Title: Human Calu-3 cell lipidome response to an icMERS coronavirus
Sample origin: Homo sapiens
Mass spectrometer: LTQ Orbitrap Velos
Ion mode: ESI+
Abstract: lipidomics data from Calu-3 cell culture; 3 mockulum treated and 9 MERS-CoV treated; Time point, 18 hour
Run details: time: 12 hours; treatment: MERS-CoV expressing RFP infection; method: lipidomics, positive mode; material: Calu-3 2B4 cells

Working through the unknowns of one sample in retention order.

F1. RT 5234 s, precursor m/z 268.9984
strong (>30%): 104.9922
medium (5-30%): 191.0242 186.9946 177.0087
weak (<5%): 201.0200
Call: Reads as salt cluster ion (C6H9O6Na4+). A better scan would help confirm this.

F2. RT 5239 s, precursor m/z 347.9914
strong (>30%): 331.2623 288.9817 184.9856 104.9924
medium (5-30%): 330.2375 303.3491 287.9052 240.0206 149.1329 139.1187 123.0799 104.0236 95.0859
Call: Low-mass fragments fit 95.0859 C7H11+.

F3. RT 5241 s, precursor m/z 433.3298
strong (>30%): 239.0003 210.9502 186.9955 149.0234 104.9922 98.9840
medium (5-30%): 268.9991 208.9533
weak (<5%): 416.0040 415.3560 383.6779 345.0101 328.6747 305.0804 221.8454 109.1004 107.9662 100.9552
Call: Tentative composition C27H45O4+. A better scan would help confirm this. Much of the strong signal is not assigned to this ion.

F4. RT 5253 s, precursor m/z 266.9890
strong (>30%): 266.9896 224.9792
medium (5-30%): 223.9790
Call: Reads as inorganic or metal-containing ion.

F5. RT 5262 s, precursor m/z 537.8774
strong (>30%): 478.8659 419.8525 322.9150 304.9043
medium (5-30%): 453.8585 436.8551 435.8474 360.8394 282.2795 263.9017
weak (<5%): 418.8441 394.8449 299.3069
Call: Reads as inorganic or metal-containing ion.

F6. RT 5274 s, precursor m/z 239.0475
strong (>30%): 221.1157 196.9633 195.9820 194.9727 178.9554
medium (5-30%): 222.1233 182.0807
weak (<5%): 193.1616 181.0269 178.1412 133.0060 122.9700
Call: Reads as inorganic or metal-containing ion.

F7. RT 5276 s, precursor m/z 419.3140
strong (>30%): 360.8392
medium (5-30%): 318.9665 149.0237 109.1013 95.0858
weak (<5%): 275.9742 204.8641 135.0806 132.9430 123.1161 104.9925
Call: Tentative composition C26H43O4+. A better scan would help confirm this.

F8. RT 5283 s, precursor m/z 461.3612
strong (>30%): 149.0233 [C8H5O3+]
medium (5-30%): 443.3572 401.2572 387.2299 387.1612 372.9559 329.1891 286.8991 255.1191 253.1428 [C14H21O4+] 222.9783 195.0976 190.1364 181.0828 161.0543 137.1324 [C10H17+] 109.1014 [C8H13+] 104.9923
Call: Tentative composition C29H49O4+.
Chance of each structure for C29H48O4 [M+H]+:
1-O-decyl 2-O-undecyl benzene-1,2-dicarboxylate, CCCCCCCCCCCOC(=O)c1ccccc1C(=O)OCCCCCCCCCC: 0.13
1-O-decyl 2-O-(9-methyldecyl) benzene-1,2-dicarboxylate, CCCCCCCCCCOC(=O)c1ccccc1C(=O)OCCCCCCCCC(C)C: 0.05
1-O-hexadecyl 2-O-(3-methylbutyl) benzene-1,2-dicarboxylate, CCCCCCCCCCCCCCCCOC(=O)c1ccccc1C(=O)OCCC(C)C: 0.03
1-O-octyl 2-O-tridecyl benzene-1,2-dicarboxylate, CCCCCCCCCCCCCOC(=O)c1ccccc1C(=O)OCCCCCCCC: 0.03
2-O-(8-methylnonyl) 1-O-undecyl benzene-1,2-dicarboxylate, CCCCCCCCCCCOC(=O)c1ccccc1C(=O)OCCCCCCCC(C)C: 0.03
not listed: 0.73
